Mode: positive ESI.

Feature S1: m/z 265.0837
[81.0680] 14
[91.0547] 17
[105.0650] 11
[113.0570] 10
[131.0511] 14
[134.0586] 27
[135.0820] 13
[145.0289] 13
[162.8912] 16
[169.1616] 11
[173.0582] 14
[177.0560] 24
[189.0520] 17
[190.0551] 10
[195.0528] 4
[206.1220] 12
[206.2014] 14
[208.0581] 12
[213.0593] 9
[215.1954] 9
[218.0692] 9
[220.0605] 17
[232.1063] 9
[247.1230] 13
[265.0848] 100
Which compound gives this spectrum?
Ion formula C15H14NaO3+; adduct and structure open. Another ion of the same compound would help confirm this. Retention time: 3.7 min.

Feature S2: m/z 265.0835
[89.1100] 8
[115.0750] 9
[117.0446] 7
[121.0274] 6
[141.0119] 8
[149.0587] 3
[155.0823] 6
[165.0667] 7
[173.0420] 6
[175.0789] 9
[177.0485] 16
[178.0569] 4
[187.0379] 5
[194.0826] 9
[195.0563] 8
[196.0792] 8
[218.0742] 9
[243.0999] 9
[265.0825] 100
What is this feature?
Ion formula C15H14NaO3+; adduct and structure open. Another ion of the same compound would help confirm this. Retention time: 3.7 min.

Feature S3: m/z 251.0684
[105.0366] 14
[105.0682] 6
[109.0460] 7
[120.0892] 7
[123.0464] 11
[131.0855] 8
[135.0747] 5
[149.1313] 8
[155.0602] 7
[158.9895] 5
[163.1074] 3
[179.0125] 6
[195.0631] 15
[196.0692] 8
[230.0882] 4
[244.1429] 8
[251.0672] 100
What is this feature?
By mass alone: 163.1074 C6H15N2O3+, 131.0855 C10H11+. No formula scored well. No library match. Retention time: 3.8 min.

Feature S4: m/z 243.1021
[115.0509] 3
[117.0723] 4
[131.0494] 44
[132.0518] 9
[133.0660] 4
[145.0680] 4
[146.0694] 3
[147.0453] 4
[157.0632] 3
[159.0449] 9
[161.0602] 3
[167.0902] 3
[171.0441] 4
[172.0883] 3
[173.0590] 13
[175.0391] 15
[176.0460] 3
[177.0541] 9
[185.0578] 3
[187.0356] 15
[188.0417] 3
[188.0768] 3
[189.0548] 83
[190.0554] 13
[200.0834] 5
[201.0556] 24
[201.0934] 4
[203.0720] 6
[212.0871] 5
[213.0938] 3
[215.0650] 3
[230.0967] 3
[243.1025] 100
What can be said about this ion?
Ion formula C15H15O3+; adduct and structure open. This scan alone may not settle the call. Estimated probability 0.92. Retention time: 3.8 min.
Annotated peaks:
m/z 243.1025 C15H15O3+ precursor
m/z 189.0548 C11H9O3+
m/z 177.0541 C10H9O3+
m/z 175.0391 C10H7O3+
m/z 173.0590 C11H9O2+
m/z 171.0441 C11H7O2+
m/z 131.0494 C9H7O+

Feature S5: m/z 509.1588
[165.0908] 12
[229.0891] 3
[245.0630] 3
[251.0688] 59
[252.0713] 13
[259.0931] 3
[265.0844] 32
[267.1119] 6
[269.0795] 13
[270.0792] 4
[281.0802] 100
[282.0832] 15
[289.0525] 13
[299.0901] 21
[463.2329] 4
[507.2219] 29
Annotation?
Candidate ion formulas, none certain: C23H29N2O9S+, score 0.21. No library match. Retention time: 3.8 min.

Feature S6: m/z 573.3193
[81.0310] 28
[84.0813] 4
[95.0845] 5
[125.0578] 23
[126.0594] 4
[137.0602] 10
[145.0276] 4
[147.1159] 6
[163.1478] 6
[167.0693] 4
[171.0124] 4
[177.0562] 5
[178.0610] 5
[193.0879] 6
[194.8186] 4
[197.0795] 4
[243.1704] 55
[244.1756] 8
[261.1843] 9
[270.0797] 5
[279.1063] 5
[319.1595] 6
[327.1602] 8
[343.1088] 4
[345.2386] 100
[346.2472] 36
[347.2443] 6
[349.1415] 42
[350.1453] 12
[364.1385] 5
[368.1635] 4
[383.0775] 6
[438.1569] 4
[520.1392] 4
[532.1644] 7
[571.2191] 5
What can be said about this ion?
Ion formula probably C34H46NaO6+. Estimated probability 0.57. Retention time: 3.8 min.
Annotated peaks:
m/z 345.2386 C20H34NaO3+
m/z 261.1843 C17H25O2+
m/z 167.0693 C9H11O3+
m/z 163.1478 C12H19+
m/z 147.1159 C11H15+
m/z 145.0276 C9H5O2+
m/z 137.0602 C8H9O2+
m/z 125.0578 C5H10NaO2+
m/z 95.0845 C7H11+
m/z 81.0310 C3H6NaO+

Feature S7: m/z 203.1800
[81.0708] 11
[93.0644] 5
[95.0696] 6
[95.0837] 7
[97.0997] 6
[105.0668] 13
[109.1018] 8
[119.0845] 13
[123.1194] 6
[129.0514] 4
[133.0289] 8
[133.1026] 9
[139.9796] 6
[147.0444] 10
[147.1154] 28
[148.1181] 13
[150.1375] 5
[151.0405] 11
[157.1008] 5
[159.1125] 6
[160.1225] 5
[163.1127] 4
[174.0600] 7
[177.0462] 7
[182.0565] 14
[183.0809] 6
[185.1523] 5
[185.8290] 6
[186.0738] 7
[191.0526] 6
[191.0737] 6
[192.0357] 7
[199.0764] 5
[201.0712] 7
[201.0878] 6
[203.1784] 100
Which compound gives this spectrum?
Ion formula probably C15H23+. Retention time: 3.8 min.

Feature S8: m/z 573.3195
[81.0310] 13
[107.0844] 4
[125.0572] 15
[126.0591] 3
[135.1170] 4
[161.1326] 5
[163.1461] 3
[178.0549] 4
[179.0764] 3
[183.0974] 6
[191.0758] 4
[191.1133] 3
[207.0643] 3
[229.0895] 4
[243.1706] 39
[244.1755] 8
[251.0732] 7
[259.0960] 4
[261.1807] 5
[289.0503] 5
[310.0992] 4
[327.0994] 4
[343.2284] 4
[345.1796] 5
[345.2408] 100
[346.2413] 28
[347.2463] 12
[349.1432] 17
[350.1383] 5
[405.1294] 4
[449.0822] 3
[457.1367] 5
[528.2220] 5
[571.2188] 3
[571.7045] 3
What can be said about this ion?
Ion formula probably C34H46NaO6+. Estimated probability 0.57. Retention time: 3.8 min.
Annotated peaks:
m/z 405.1294 C22H22NaO6+
m/z 349.1432 C22H21O4+
m/z 243.1706 C15H24NaO+
m/z 161.1326 C12H17+
m/z 125.0572 C5H10NaO2+
m/z 107.0844 C8H11+
m/z 81.0310 C3H6NaO+

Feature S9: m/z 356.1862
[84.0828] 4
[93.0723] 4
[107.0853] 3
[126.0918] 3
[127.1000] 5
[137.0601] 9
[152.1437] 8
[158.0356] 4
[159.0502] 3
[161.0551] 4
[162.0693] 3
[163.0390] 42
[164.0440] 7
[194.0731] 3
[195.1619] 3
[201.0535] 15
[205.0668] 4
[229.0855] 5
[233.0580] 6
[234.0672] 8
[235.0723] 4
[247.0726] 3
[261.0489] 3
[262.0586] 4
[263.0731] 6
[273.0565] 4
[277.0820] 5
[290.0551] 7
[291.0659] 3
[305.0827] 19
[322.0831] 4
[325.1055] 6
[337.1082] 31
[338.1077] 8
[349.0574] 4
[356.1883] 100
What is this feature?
By mass alone: 152.1437 C10H18N+, 137.0601 C8H9O2+, 126.0918 C7H12NO+, 107.0853 C8H11+. No formula scored well. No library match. Retention time: 3.8 min.

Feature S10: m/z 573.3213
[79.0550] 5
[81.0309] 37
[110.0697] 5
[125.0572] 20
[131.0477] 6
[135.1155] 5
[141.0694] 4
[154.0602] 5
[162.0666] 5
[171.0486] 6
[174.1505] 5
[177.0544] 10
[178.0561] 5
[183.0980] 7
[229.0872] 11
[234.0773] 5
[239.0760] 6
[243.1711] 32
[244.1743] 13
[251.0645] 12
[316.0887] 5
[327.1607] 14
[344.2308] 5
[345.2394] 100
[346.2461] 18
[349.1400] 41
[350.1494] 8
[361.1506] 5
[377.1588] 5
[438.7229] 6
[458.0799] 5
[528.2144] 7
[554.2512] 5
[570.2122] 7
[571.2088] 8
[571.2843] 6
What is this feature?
Ion formula probably C34H46NaO6+. Estimated probability 0.57. Retention time: 3.8 min.
Annotated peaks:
m/z 349.1400 C20H22NaO4+
m/z 345.2394 C20H34NaO3+
m/z 243.1711 C15H24NaO+
m/z 183.0980 C8H16NaO3+
m/z 177.0544 C10H9O3+
m/z 141.0694 C11H9+
m/z 125.0572 C5H10NaO2+
m/z 81.0309 C3H6NaO+
m/z 79.0550 C6H7+

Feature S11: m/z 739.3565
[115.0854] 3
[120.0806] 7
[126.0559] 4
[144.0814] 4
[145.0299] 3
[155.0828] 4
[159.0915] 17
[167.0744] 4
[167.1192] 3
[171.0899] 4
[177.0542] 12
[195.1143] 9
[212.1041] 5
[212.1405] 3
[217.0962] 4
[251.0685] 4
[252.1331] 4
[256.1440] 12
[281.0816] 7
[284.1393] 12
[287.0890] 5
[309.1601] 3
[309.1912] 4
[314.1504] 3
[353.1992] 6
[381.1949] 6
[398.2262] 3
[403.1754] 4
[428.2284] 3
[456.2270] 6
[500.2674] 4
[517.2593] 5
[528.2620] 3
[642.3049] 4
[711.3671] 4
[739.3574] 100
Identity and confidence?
By mass alone: 159.0915 C10H11N2+, 120.0806 C8H10N+. No formula scored well. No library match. Retention time: 3.9 min.

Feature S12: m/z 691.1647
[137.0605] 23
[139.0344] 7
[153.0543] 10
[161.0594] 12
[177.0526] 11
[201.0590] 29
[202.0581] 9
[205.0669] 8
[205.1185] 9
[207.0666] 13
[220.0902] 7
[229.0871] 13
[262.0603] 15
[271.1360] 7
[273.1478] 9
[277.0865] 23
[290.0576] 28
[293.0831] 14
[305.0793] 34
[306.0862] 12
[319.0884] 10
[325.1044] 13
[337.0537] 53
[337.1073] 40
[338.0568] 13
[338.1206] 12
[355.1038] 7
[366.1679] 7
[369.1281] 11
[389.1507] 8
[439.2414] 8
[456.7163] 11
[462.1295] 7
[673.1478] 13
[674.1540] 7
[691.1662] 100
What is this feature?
Likely formula C33H32O15 ([M+Na]+, ion C33H32NaO15+). Another ion of the same compound would help confirm this. Estimated probability 0.76. Retention time: 3.9 min.
Annotated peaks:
m/z 691.1662 C33H32NaO15+ precursor
m/z 389.1507 C26H22NaO2+
m/z 369.1281 C28H17O+
m/z 366.1679 C19H26O7+•
m/z 337.1073 C20H17O5+
m/z 325.1044 C17H18NaO5+
m/z 306.0862 C17H15NaO4+•
m/z 293.0831 C9H18NaO9+
m/z 290.0576 C18H10O4+•
m/z 277.0865 C18H13O3+
m/z 273.1478 C17H21O3+
m/z 262.0603 C15H11NaO3+•
m/z 177.0526 C8H10NaO3+
m/z 161.0594 C10H9O2+
m/z 153.0543 C8H9O3+
m/z 137.0605 C8H9O2+

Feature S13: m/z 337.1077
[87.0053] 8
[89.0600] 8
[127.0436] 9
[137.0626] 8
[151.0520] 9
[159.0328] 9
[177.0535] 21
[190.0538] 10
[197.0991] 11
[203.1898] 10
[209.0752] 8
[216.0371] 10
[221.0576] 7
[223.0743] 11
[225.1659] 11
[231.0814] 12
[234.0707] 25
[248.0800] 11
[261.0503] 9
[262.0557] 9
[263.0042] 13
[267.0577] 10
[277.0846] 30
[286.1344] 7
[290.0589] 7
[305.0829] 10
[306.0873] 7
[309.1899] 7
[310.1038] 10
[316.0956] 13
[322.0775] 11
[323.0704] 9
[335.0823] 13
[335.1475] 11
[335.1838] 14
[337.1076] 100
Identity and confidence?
Ion formula probably C20H17O5+. Retention time: 3.9 min.

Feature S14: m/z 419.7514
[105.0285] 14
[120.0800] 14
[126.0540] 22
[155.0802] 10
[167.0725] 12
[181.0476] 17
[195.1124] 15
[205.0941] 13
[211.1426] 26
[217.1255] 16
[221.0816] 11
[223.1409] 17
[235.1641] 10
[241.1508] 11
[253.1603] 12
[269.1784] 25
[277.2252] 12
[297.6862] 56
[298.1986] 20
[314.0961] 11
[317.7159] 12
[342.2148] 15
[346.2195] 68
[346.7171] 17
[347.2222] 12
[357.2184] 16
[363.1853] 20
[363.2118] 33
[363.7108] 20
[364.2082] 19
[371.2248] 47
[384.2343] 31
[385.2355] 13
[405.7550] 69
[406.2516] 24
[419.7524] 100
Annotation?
By mass alone: 120.0800 C8H10N+. No formula scored well. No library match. Retention time: 3.9 min.

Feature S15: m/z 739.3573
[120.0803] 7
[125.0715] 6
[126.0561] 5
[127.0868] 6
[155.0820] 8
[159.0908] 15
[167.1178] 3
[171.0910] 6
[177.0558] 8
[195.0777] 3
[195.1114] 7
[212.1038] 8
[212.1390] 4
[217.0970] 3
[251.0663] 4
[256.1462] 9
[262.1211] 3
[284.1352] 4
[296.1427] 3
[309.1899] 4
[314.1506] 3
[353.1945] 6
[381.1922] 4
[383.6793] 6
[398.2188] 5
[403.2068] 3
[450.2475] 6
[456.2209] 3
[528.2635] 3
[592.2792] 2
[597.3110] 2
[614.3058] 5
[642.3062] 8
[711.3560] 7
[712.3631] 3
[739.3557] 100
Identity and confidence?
By mass alone: 171.0910 C11H11N2+, 167.1178 C9H15N2O+, 159.0908 C10H11N2+, 127.0868 C6H11N2O+, 125.0715 C6H9N2O+, 120.0803 C8H10N+. No formula scored well. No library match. Retention time: 3.9 min.

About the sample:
Organism or sample type: Citrus sinensis
Mass spectrometer: maXis 4G
Preparation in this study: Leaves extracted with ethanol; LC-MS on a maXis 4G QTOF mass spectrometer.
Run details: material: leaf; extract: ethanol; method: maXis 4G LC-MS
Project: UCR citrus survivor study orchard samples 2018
